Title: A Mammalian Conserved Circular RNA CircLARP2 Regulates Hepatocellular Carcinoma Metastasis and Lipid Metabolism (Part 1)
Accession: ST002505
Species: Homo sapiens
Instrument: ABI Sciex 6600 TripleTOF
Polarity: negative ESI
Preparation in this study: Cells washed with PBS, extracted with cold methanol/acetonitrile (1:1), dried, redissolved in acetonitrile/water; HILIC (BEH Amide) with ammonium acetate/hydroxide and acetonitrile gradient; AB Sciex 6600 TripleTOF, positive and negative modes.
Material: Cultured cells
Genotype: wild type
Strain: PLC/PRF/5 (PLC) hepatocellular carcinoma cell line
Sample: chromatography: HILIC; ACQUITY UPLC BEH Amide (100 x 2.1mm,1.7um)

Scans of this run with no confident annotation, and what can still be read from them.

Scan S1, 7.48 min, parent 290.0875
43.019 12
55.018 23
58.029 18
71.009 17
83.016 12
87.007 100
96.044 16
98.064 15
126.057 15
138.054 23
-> Best ion formula, uncertain: C11H16NO8-. A better scan would help confirm this. Some main peaks are unassigned, so the spectrum may be mixed.

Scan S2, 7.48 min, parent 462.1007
78.959 28 O3P-
171.006 100 C3H8O6P-
-> Likely formula C14H26NO14P ([M-H]-, ion C14H25NO14P-). Confidence 0.86.
Ranked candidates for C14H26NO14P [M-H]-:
  CC(=O)NC1C(O)CC(OP(=O)(O)OCC(O)CO)(C(=O)O)OC1C(O)C(O)CO (in silico) 0.17
  other 0.83

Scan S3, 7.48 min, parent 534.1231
78.959 24 O3P-
96.971 3
171.006 44 C3H8O6P-
243.027 100 C6H12O8P-
323.023 29 C10H11O12-
-> [M-H]- of C17H30NO16P; a weak lead is COC1OC(COP(=O)(O)OC2(C(=O)O)CC(O)C(NC(C)=O)C(C(O)C(O)CO)O2)C(O)C1O or something close to it. Confidence 0.52.
Ranked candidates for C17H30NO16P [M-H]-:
  COC1OC(COP(=O)(O)OC2(C(=O)O)CC(O)C(NC(C)=O)C(C(O)C(O)CO)O2)C(O)C1O 0.41
  other 0.59

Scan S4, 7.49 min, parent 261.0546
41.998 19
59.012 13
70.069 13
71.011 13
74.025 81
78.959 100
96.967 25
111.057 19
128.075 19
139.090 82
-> Small ions: 111.057 C5H7N2O-, 74.025 C2H4NO2-. Commonly read as 74.025 (glycinate), though other structures fit.

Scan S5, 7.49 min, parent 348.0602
78.958 100 O3P-
79.961 5
80.965 24
96.969 30 H2O4P-
98.972 10
128.040 5
134.045 15 C4H8NO4-
136.965 10 C2H2O5P-
152.989 10
165.074 10
-> Best ion formula, uncertain: C11H15N3O8P-. Confidence 0.72.
Ranked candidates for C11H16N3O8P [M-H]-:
  C=Cc1cn(C2OC(COP(=O)(O)O)C(O)C2O)c(=O)nc1N (in silico) 0.09
  O=c1nc2c(cn1C1CC(O)C(COP(=O)(O)O)O1)CCON2 0.04
  other 0.87

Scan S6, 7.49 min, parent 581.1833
87.008 17 C3H3O3-
138.057 3
290.086 100
291.087 3
402.986 3
569.140 3
581.190 12
-> Best ion formula, uncertain: C22H33N2O16-. Confidence 0.69.

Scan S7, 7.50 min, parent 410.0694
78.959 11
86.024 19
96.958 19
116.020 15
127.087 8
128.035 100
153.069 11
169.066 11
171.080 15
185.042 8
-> Small ions: 128.035 C5H6NO3-, 86.024 C3H4NO2-.

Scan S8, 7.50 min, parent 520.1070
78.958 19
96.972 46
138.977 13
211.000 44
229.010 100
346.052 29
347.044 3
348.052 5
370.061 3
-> Tentative formulas, best first: C16H27NO16P-, score 0.16.

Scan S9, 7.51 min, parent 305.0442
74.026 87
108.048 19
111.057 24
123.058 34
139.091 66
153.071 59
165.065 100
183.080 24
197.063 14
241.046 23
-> Best ion formula, uncertain: C10H13N2O7S-.

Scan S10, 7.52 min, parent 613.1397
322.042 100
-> Likely CMP-N-acetyl-beta-neuraminate, CC(=O)NC1C(O)CC(OP(=O)(O)OCC2OC(n3ccc(N)nc3=O)C(O)C2O)(C(=O)O)OC1C(O)C(O)CO (C20H31N4O16P, [M-H]-). Likely class: Pyrimidine nucleotides. Confidence 0.75.
Ranked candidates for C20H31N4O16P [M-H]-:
  CMP-N-acetyl-beta-neuraminate, CC(=O)NC1C(O)CC(OP(=O)(O)OCC2OC(n3ccc(N)nc3=O)C(O)C2O)(C(=O)O)OC1C(O)C(O)CO 0.75
  other 0.25

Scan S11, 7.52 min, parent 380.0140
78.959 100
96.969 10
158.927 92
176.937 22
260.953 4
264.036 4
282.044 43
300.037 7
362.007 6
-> Likely formula C8H17NO12P2 ([M-H]-, ion C8H16NO12P2-). Some main peaks are unassigned, so the spectrum may be mixed.

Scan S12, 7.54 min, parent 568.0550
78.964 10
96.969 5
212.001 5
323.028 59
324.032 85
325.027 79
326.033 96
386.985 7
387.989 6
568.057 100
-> Tentative formulas, best first: C15H23NO20P-, score 0.17.

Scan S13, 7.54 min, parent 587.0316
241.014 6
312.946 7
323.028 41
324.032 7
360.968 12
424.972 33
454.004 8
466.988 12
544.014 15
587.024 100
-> Likely Uridine diphosphate glucose, O=c1nc(O)ccn1C1OC(COP(=O)(O)OP(=O)(O)OC2OC(CO)C(O)C(O)C2O)C(O)C1O or a close isomer (C15H24N2O17P2, [M+Na-2H]-). Likely class: Pyrimidine nucleotides. Another ion of the same compound would help confirm this. Confidence 0.83.

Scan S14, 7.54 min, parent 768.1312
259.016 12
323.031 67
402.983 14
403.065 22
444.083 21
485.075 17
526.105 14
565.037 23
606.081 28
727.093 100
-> Best ion formula, uncertain: C23H36N3O22P2-. A better scan would help confirm this. Confidence 0.73.
Ranked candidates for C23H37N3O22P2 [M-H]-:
  CC(=O)NC1C(OP(=O)(O)OP(=O)(O)OCC2OC(n3ccc(=O)[nH]c3=O)C(O)C2O)OC(CO)C(OC2OC(CO)C(O)C(O)C2O)C1O 0.07
  CC(=O)NC1C(OP(=O)(O)OP(=O)(O)OCC2OC(n3ccc(=O)[nH]c3=O)C(O)C2O)OC(CO)C(O)C1OC1OC(CO)C(O)C(O)C1O 0.05
  other 0.88

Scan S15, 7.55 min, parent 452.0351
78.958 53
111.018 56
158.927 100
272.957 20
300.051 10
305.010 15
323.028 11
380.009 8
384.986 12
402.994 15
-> Likely inorganic or metal-containing ion. A better scan would help confirm this. Confidence 0.78.

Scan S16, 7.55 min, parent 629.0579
78.958 3 O3P-
111.020 3 C4H3N2O2-
158.924 37
176.935 6
272.957 8
323.028 12
384.978 38
402.997 6
482.969 4
629.053 100 C18H23N4O17P2- precursor
-> Best ion formula, uncertain: C18H23N4O17P2-. A better scan would help confirm this. Confidence 0.71.
Ranked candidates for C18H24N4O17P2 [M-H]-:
  O=c1ccn(C2OC(COP(=O)(O)OP(=O)(O)OCC3OC(n4ccc(=O)[nH]c4=O)C(O)C3O)C(O)C2O)c(=O)[nH]1 0.24
  O=c1ccn(C2OC(COP(=O)(O)OC3C(O)C(CO)OC3n3ccc(=O)[nH]c3=O)C(OP(=O)(O)O)C2O)c(=O)[nH]1 0.03
  other 0.73

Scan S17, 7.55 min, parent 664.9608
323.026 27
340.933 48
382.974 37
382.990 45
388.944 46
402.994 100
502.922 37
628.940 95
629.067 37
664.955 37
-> Likely inorganic or metal-containing ion. Confidence 0.65.

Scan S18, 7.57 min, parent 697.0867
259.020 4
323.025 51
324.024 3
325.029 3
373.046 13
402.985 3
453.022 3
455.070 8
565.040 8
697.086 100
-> Likely formula C20H32N2O21P2 ([M-H]-, ion C20H31N2O21P2-). Likely class: Pyrimidine nucleotides. Confidence 0.75.

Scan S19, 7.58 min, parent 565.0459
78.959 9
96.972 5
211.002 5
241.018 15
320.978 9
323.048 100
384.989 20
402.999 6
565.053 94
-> Tentative formulas, best first: C15H23N2O17P2-, score 0.46.

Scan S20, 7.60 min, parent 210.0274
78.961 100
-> Best ion formula, uncertain: C4H9N3O5P-. Another ion of the same compound would help confirm this. Some main peaks are unassigned, so the spectrum may be mixed.

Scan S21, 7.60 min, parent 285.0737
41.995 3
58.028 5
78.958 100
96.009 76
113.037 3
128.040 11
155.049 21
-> Best ion formula, uncertain: C11H13N2O7-. Some main peaks are unassigned, so the spectrum may be mixed.

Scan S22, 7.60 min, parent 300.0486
78.958 100 O3P-
96.970 8 H2O4P-
-> Ion formula C8H15NO9P-; adduct and structure open. May be an in-source fragment. Confidence 1.00.

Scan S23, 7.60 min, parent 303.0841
58.031 14 C2H4NO-
78.960 20
96.007 100
96.968 4
102.054 13
115.005 5
127.051 20 C5H7N2O2-
128.033 63
146.044 17
155.046 28 C6H7N2O3-
-> Likely spaglumic acid, CC(=O)NC(CC(=O)O)C(=O)NC(CCC(=O)O)C(=O)O or a close isomer (C11H16N2O8, [M-H]-). Likely class: Carboxylic acids and derivatives. Confidence 0.86.
Ranked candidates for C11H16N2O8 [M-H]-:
  spaglumic acid, CC(=O)NC(CC(=O)O)C(=O)NC(CCC(=O)O)C(=O)O 0.86
  CC(=O)NC(CC(=O)NC(CCC(=O)O)C(=O)O)C(=O)O 0.03
  other 0.11

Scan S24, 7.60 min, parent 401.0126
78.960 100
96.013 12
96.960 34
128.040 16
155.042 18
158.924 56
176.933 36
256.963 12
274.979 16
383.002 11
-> Likely inorganic or metal-containing ion. A better scan would help confirm this. Confidence 0.78.

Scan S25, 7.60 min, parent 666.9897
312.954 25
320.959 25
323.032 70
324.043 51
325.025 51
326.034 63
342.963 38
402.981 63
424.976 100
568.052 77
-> Best ion formula, uncertain: C15H23N2NaO20P3-. Another ion of the same compound would help confirm this. Confidence 0.65.

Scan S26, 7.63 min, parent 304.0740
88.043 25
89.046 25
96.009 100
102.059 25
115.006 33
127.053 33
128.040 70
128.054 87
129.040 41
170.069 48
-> Small ions: 96.009 C4H2NO2-.

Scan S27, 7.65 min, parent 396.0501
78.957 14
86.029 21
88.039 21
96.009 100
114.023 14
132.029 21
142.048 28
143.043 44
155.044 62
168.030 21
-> Small ions: 96.009 C4H2NO2-.

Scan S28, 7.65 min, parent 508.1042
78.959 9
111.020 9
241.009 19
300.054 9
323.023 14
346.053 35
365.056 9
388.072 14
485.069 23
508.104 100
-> Best ion formula, uncertain: C15H27NO16P-. Another ion of the same compound would help confirm this.

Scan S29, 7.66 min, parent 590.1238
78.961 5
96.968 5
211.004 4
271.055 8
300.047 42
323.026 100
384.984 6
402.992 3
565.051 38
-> Best ion formula, uncertain: C19H25N7O13P-. Another ion of the same compound would help confirm this. Confidence 0.69.

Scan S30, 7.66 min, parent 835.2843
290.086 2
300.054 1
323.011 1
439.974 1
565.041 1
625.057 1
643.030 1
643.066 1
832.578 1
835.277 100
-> Best ion formula, uncertain: C31H51N2O24-. Confidence 0.63.
Ranked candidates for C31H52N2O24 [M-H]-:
  alpha-Neup5Ac-(2->3)-Galp-(1->4)-GlcpNAc-(1->2)-Manp, CC(=O)NC1C(OC2C(O)OC(CO)C(O)C2O)OC(CO)C(OC2OC(CO)C(O)C(OC3(C(=O)O)CC(O)C(NC(C)=O)C(C(O)C(O)CO)O3)C2O)C1O 0.12
  beta-GalpNAc-(1->4)-[alpha-Neup5Ac-(2->3)]-Galp-(1->4)-Glcp, CC(=O)NC1C(OC2C(CO)OC(OC3C(CO)OC(O)C(O)C3O)C(O)C2OC2(C(=O)O)CC(O)C(NC(C)=O)C(C(O)C(O)CO)O2)OC(CO)C(O)C1O 0.05
  Glycan Sialylated tetraose type 2, CC(=O)NC1C(OC2C(O)C(O)OC(CO)C2O)OC(CO)C(OC2OC(CO)C(O)C(OC3(C(=O)O)CC(O)C(NC(C)=O)C(C(O)C(O)CO)O3)C2O)C1O 0.03
  other 0.80
